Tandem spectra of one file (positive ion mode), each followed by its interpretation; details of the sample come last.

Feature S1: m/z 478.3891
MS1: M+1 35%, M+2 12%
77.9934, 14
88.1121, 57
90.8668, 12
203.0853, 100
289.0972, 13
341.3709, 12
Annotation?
Ion formula probably C29H52NO4+. Retention time: 23.6 min. CE 21.

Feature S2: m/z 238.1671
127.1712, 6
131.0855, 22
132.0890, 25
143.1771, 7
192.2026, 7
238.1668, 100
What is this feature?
Ion formula probably C18H21+. What was isolated is the M+1 isotope of that ion. Retention time: 23.5 min. CE 21.

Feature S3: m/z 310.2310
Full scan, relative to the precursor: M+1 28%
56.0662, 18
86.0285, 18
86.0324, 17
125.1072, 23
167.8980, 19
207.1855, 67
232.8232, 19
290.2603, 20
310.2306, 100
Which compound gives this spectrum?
Tentative formulas, best first: C17H32N3S+ 0.11. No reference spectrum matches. Retention time: 23.5 min. CE 21.

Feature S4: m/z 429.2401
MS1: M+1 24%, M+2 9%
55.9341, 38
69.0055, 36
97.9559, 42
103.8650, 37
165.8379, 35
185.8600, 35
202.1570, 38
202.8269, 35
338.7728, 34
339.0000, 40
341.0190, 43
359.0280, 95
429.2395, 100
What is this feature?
Reads as siloxane background ion. A better scan would help confirm this. Estimated probability 0.93. Retention time: 23.5 min. CE 21.

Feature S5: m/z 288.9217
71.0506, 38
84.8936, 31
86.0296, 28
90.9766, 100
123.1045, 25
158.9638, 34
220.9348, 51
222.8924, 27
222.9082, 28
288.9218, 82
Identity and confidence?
Reads as inorganic or metal-containing ion. Estimated probability 0.65. Retention time: 23.6 min. CE 21.

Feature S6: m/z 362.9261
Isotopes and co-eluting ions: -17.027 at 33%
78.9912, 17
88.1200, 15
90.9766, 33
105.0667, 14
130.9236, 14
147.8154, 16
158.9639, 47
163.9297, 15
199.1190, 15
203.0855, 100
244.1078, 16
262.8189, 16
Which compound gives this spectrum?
Reads as salt cluster ion (C5H5O10Na6+). Estimated probability 0.86. Retention time: 23.6 min. CE 21.

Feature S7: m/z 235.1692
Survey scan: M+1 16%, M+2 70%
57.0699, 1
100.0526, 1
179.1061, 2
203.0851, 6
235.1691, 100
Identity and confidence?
Ion formula probably C15H23O2+. Retention time: 23.6 min. CE 21.

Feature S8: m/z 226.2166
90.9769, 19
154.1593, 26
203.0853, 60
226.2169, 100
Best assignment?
Ion formula probably C14H28NO+. A better scan would help confirm this. The spectrum may be mixed. Retention time: 23.6 min. CE 21.

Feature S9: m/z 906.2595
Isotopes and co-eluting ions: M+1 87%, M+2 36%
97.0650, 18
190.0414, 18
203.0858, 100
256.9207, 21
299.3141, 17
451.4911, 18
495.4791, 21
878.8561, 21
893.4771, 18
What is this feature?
Reads as siloxane background ion. A better scan would help confirm this. Estimated probability 0.93. Retention time: 23.5 min. CE 21.

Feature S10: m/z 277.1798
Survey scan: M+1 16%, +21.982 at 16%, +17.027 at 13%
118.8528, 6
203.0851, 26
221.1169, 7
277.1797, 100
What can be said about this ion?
Composition C17H25O3+; not identified further. A better scan would help confirm this. Retention time: 23.5 min. CE 21.

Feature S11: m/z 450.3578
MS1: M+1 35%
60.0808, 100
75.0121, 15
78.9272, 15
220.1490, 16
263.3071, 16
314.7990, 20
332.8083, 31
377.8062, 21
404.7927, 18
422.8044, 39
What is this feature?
Ion formula probably C27H48NO4+. Some main peaks are unassigned, so the spectrum may be mixed. Retention time: 23.5 min. CE 21.

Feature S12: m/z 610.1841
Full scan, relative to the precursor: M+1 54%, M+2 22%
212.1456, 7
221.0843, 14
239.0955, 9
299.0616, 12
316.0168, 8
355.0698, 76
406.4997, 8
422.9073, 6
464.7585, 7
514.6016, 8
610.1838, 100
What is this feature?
Reads as siloxane background ion. A better scan would help confirm this. Estimated probability 0.93. Retention time: 23.5 min. CE 21.

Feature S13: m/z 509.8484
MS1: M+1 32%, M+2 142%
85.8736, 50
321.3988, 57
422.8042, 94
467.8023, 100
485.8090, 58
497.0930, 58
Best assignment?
Reads as inorganic or metal-containing ion. Estimated probability 0.65. Retention time: 23.5 min. CE 21.

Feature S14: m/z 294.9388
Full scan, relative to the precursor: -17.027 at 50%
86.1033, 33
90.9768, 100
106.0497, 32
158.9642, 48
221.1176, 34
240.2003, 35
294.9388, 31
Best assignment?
Reads as salt cluster ion (C4H4O8Na5+). Estimated probability 0.96. Retention time: 23.5 min. CE 21.

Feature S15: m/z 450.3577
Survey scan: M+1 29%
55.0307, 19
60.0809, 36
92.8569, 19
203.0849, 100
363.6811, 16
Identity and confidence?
Ion formula probably C27H48NO4+. Retention time: 23.5 min. CE 21.

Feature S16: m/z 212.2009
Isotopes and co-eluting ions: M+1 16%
52.0051, 4
58.9705, 4
112.1126, 5 C7H14N+
135.0847, 5
140.1432, 25 C9H18N+ (loss of C4H8O)
163.0896, 4
212.2007, 100 C13H26NO+ precursor
What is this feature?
Ion formula probably C13H26NO+. Estimated probability 0.86. Retention time: 23.5 min. CE 21.

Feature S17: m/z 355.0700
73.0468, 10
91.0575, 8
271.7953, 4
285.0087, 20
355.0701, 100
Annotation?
Reads as siloxane background ion. Estimated probability 0.95. Retention time: 23.5 min. CE 21.

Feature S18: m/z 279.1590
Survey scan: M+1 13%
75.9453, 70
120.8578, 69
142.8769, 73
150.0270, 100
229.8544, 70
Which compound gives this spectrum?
Composition C16H23O4+; not identified further. A better scan would help confirm this. Some main peaks are unassigned, so the spectrum may be mixed. Retention time: 23.5 min. CE 21.

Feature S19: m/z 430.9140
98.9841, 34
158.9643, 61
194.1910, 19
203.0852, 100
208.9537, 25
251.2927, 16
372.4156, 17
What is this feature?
Reads as inorganic or metal-containing ion. A better scan would help confirm this. Estimated probability 0.78. The spectrum may be mixed. Retention time: 23.6 min. CE 21.

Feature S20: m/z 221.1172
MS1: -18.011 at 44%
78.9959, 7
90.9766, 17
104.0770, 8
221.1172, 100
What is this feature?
Ion formula probably C13H17O3+. May be an in-source fragment. Retention time: 23.6 min. CE 21.

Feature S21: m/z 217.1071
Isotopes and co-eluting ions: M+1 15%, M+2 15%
68.8983, 5
111.0441, 8 C6H7O2+
136.0628, 5
155.0705, 18 C8H11O3+ (loss of C2H6O2)
173.0812, 23 C8H13O4+ (loss of C2H4O)
203.9979, 5
217.1075, 100 C10H17O5+ precursor
What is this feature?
Ion formula probably C10H17O5+. This spectrum alone may not be enough to confirm it. Estimated probability 0.80. Retention time: 23.6 min. CE 21.
Structure candidates, most likely first: bis(2-hydroxyethyl) hexanedioate, O=C(CCCCC(=O)OCCO)OCCO as [M+H-H2O]+: 0.10; Lactone G (AA-DEG), O=C1CCCCC(=O)OCCOCCO1 as [M+H]+: 0.10; 6-[2-(2-hydroxyethoxy)ethoxy]-6-oxohexanoic acid, O=C(O)CCCCC(=O)OCCOCCO as [M+H-H2O]+: 0.07; not listed: 0.73

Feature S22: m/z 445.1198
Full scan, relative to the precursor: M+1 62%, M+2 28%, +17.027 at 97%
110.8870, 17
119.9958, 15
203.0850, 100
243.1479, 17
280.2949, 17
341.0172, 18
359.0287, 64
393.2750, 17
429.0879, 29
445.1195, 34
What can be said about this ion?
Reads as siloxane background ion. Estimated probability 0.95. Retention time: 23.5 min. CE 21.

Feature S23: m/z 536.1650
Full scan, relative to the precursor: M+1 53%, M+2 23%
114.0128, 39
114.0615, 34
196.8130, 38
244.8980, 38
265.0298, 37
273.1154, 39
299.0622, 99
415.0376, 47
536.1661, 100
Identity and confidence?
Reads as siloxane background ion. A better scan would help confirm this. Estimated probability 0.93. Retention time: 23.5 min. CE 21.

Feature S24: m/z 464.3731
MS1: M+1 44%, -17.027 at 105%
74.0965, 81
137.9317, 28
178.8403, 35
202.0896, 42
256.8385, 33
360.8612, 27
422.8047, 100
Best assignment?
Ion formula probably C28H50NO4+. A better scan would help confirm this. Some main peaks are unassigned, so the spectrum may be mixed. Retention time: 23.5 min. CE 21.

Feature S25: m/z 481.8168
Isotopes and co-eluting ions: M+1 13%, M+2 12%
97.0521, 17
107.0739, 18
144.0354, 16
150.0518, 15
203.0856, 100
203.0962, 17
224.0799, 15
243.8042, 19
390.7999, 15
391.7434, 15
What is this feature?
Reads as inorganic or metal-containing ion. A better scan would help confirm this. Estimated probability 0.78. Retention time: 23.5 min. CE 21.

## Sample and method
Organism or sample type: Homo sapiens; human cytomegalovirus
MS platform: Thermo Orbitrap Exploris 240
Study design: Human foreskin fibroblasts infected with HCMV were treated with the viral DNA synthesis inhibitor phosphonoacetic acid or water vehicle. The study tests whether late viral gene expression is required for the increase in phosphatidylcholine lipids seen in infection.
Method: positive mode, reversed phase C18
Material: cultured primary fibroblast cells
Treatment: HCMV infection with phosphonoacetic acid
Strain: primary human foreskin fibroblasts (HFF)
Time: 72 hours post infection
Dose: 100 ug/mL
Data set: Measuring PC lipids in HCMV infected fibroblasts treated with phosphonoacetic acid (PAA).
